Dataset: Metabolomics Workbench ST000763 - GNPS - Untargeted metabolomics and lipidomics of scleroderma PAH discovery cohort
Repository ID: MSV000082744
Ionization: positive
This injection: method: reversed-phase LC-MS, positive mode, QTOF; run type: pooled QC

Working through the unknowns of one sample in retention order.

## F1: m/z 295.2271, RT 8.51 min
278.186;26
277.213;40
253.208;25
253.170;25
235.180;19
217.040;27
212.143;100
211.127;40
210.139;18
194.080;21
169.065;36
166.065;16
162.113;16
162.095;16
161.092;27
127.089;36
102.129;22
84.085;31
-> Ion formula C18H31O3+; adduct and structure open. This scan alone may not settle the call.

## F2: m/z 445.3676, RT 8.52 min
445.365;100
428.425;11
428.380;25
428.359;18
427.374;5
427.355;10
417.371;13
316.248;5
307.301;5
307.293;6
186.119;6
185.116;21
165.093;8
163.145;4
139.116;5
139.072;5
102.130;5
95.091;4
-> Best ion formula, uncertain: C29H49O3+. This scan alone may not settle the call.

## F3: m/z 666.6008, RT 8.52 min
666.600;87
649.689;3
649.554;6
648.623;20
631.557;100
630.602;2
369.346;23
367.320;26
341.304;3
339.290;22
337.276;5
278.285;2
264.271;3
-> Ion formula C41H80NO5+; adduct and structure open.

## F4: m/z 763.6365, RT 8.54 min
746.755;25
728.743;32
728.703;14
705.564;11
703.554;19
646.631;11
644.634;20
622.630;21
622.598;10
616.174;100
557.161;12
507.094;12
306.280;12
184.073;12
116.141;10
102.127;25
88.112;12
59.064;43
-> Low-mass fragments fit 102.127 C6H16N+, 88.112 C5H14N+.

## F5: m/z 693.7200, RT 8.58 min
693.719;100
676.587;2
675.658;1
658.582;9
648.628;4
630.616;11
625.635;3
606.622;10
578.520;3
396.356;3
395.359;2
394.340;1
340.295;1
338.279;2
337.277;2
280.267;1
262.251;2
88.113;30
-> Reads as inorganic or metal-containing ion. This scan alone may not settle the call. Estimated probability 0.78.

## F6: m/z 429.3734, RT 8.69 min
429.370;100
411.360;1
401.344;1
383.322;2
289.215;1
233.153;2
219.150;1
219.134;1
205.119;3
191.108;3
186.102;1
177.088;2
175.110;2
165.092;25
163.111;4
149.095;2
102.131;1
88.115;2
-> Tentative formulas, best first: C29H49O2+, score 0.76. If C29H49O2+: assigned ions: 401.344 C27H45O2+, 289.215 C19H29O2+, 233.153 C15H21O2+, 165.092 C10H13O2+, 163.111 C11H15O+, 149.095 C10H13O+.

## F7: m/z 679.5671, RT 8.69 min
679.566;48 precursor
662.699;2
661.636;6
661.545;2
644.577;3
644.554;9
369.351;100 C27H45+
311.220;11
293.210;18 C18H29O3+
259.242;3
257.223;3
247.242;2
161.131;2
88.115;2
-> Best ion formula, uncertain: C45H75O4+. Class: Steroids and steroid derivatives. This scan alone may not settle the call. Estimated probability 0.71.

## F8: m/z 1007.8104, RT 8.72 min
1007.807;45 precursor
990.786;100 C59H109NO8P+
947.585;2
750.528;2
722.518;14
611.538;36
583.507;5
310.311;10 C20H40NO+
282.280;53 C18H36NO+
-> Best ion formula, uncertain: C59H112N2O8P+. Estimated probability 0.65.
Chance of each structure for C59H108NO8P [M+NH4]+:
- 27% CCCCCC=CCC=CCC=CCC=CCCCC(=O)OC(COC=CCCCCCCCCCCCCCCCC)COP(=O)(O)OCCNC(=O)CCCCCCCCCCCCCCC
- 7% CCC=CCC=CCC=CCC=CCC=CCCCCCCCCCCCCCCCCCCCCCC(=O)OCC(O)COP(=O)(O)OCCNC(=O)CCCCCCCCCCCCCCC
- 66% something else

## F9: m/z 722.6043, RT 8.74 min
722.609;45 precursor
705.577;4
705.501;12
687.572;9 C47H75O3+
635.543;2
607.566;4
371.359;2
370.356;4
369.351;100 C27H45+
337.238;3
319.225;3
301.215;3
161.131;2
102.128;3
-> Probably CE 20:4;O2, C47H76O4, as [M+NH4]+. Estimated probability 0.87.

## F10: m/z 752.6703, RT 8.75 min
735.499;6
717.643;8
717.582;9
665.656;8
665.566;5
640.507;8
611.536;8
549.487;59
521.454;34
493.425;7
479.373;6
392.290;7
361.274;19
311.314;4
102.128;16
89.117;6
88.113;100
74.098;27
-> Best ion formula, uncertain: C46H90NO6+.

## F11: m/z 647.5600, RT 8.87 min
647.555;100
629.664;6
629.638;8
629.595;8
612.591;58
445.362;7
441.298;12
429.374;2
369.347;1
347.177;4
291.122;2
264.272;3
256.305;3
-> Best ion formula, uncertain: C39H76NaO5+.

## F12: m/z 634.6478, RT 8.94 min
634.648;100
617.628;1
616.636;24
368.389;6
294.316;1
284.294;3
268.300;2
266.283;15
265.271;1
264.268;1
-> Ion formula C42H84NO2+; adduct and structure open.

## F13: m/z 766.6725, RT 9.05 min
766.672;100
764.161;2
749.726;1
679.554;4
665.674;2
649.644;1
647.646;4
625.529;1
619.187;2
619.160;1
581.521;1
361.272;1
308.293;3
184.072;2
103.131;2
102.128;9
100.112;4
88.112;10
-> Low-mass fragments fit 102.128 C6H16N+, 100.112 C6H14N+, 88.112 C5H14N+.

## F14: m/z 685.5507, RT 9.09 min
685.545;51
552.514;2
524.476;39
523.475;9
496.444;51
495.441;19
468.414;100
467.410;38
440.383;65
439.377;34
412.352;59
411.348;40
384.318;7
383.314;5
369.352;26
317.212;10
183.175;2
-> Ion formula C45H74NaO3+; adduct and structure open. Another ion of the same compound would help confirm this. Some main peaks are unassigned, so the spectrum may be mixed.

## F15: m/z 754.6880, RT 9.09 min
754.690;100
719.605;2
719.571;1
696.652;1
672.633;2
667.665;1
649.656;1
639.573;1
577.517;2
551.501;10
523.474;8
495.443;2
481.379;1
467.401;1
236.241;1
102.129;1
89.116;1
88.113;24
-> Ion formula C46H92NO6+; adduct and structure open. This scan alone may not settle the call.
